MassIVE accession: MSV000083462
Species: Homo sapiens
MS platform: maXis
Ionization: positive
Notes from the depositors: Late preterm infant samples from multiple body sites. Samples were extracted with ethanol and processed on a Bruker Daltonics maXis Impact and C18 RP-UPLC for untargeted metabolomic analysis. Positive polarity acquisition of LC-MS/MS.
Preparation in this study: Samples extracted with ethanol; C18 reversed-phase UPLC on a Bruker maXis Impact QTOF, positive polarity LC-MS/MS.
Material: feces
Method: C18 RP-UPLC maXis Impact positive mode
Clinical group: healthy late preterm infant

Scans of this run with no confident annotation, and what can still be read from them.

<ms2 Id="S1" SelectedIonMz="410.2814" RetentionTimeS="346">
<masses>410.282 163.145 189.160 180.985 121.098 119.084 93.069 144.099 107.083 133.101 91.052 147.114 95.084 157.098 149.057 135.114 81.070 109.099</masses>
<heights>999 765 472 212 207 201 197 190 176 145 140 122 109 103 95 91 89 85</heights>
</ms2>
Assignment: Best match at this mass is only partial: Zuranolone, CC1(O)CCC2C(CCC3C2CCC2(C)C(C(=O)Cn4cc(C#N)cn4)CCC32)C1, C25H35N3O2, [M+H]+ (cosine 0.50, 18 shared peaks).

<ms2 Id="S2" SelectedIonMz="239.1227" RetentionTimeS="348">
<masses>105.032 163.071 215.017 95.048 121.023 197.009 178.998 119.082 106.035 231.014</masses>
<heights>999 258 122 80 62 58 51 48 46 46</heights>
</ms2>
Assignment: Candidate ion formulas, none certain: C8H19N2O6+, score 0.13.

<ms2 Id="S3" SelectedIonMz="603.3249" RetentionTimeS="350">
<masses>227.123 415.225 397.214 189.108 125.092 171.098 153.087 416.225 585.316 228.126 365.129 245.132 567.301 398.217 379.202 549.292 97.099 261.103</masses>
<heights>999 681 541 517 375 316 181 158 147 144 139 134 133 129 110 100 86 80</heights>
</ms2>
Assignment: Precursor loses H2O to 585.316, 2 H2O to 567.301, 3 H2O to 549.292.

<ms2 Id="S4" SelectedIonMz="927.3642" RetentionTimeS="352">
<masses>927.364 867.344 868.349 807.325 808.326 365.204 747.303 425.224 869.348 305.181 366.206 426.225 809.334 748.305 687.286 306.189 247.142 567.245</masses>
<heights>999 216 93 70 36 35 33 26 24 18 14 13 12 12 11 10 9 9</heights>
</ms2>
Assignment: Precursor loses C2H4O2 to 867.344, C6H12O6 to 747.303.

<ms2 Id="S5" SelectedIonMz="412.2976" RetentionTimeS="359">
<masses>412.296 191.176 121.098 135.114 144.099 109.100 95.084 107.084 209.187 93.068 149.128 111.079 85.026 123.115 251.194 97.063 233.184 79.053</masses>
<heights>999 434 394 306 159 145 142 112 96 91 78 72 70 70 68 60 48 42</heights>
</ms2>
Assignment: Unassigned.

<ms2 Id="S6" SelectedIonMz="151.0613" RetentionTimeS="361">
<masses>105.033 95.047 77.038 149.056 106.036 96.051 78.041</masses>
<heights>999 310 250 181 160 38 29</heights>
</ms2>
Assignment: C6H7N4O+; most likely C6H6N4O as [M+H]+. No structure assigned. This scan alone may not settle the call. (p = 0.81)

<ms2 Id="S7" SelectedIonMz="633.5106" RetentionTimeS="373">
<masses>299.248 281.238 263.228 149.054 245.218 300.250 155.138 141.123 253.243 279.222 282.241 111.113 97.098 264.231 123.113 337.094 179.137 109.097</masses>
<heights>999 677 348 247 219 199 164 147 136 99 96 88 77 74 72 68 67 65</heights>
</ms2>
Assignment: Unassigned.

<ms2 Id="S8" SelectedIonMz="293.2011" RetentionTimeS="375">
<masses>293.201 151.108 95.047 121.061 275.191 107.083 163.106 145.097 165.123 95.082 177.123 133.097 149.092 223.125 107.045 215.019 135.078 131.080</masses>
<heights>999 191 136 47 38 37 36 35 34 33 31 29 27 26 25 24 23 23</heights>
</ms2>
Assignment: Precursor loses H2O to 275.191. Fragments with one fitting formula: 131.080 C5H11N2O2+.

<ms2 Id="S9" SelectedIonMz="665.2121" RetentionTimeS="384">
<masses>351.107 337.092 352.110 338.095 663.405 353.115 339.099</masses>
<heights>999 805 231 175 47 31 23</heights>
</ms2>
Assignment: Candidate ion formulas, none certain: C31H37O16+, score 0.43.

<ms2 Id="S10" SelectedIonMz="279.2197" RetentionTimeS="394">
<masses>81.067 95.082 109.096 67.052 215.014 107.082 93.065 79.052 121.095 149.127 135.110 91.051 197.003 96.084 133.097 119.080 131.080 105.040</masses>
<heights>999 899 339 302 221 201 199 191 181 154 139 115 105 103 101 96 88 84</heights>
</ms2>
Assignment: No confident match or formula.

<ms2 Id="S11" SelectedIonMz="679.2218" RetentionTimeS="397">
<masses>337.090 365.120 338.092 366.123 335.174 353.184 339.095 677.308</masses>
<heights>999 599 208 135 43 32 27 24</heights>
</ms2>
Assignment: Candidate ion formulas, none certain: C32H39O16+, score 0.32; C27H39N2O18+, score 0.11.

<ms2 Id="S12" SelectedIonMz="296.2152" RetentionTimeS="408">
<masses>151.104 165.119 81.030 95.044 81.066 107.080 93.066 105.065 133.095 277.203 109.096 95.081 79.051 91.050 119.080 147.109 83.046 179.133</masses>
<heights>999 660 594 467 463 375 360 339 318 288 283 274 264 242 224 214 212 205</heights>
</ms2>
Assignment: Fragments with one fitting formula: 119.080 C4H11N2O2+, 107.080 C3H11N2O2+.

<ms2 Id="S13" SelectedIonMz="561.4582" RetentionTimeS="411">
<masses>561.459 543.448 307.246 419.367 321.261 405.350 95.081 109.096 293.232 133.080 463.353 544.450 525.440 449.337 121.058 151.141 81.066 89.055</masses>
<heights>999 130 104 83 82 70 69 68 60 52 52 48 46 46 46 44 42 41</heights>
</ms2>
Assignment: Precursor loses H2O to 543.448, 2 H2O to 525.440.

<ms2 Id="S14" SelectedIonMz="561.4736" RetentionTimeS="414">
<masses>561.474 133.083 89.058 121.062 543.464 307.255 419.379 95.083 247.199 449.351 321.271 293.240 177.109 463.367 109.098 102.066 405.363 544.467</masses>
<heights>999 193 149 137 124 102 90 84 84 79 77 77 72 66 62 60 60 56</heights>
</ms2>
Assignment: Precursor loses H2O to 543.464. Fragments with one fitting formula: 89.058 C4H9O2+.

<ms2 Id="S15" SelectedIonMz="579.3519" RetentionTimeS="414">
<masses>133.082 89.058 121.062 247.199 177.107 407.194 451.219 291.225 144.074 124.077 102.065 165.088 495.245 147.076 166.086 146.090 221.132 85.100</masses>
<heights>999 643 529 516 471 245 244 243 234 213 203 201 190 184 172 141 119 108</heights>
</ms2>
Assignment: Fragments with one fitting formula: 85.100 C6H13+.

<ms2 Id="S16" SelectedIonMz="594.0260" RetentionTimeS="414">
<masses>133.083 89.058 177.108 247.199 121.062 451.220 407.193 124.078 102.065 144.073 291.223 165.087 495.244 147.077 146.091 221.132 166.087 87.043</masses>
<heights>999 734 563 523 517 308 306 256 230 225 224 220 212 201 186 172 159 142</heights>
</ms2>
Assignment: Fragments with one fitting formula: 124.078 C7H10NO+, 89.058 C4H9O2+, 87.043 C4H7O2+.

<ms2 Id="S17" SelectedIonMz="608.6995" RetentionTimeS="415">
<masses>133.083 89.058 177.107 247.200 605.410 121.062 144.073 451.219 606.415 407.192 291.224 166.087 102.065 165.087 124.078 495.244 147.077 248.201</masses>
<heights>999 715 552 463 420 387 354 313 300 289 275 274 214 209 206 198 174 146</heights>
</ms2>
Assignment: Fragments with one fitting formula: 124.078 C7H10NO+, 89.058 C4H9O2+.

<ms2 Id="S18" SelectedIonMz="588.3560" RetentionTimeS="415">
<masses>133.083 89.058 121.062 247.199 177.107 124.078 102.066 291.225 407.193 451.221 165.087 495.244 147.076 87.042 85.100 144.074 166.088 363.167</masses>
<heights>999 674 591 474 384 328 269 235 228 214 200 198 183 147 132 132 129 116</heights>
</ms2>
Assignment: Fragments with one fitting formula: 89.058 C4H9O2+, 85.100 C6H13+.

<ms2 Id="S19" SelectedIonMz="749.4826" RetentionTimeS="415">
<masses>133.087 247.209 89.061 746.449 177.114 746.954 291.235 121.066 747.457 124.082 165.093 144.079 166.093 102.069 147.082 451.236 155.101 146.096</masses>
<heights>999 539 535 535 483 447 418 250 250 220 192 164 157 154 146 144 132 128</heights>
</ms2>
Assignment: Fragments with one fitting formula: 89.061 C4H9O2+.

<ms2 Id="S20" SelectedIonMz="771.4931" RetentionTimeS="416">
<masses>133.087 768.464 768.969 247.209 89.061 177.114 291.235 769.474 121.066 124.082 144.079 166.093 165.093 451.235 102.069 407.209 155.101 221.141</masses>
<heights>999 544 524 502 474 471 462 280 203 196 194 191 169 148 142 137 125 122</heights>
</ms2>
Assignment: Fragments with one fitting formula: 89.061 C4H9O2+.

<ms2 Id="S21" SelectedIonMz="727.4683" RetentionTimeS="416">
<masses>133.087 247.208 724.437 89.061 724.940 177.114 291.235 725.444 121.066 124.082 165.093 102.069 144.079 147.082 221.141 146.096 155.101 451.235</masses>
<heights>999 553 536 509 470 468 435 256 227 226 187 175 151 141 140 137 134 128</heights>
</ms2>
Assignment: Fragments with one fitting formula: 89.061 C4H9O2+.

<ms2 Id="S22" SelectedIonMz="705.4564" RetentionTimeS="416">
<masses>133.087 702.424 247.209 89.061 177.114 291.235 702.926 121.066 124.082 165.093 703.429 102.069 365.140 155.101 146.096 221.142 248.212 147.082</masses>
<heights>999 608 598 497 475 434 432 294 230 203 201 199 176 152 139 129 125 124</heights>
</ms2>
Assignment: Fragments with one fitting formula: 89.061 C4H9O2+.

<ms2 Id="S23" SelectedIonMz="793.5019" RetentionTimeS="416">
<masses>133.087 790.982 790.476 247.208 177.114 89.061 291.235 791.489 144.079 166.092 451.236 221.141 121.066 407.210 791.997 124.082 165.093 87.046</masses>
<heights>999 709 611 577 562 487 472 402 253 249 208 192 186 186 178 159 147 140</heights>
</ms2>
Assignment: Fragments with one fitting formula: 89.061 C4H9O2+, 87.046 C4H7O2+.

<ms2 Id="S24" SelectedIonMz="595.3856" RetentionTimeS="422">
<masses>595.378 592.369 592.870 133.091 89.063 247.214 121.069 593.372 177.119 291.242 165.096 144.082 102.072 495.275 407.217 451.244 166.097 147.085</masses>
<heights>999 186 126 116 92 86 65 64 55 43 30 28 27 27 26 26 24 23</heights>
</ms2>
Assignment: Tentative composition C31H56NaO9+. This scan alone may not settle the call.

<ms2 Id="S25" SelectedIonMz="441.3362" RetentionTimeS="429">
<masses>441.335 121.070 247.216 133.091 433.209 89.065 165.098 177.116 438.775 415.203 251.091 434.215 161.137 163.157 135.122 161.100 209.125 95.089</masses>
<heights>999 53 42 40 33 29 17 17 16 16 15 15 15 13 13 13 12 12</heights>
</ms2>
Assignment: Tentative composition C24H45N2O5+. This scan alone may not settle the call.
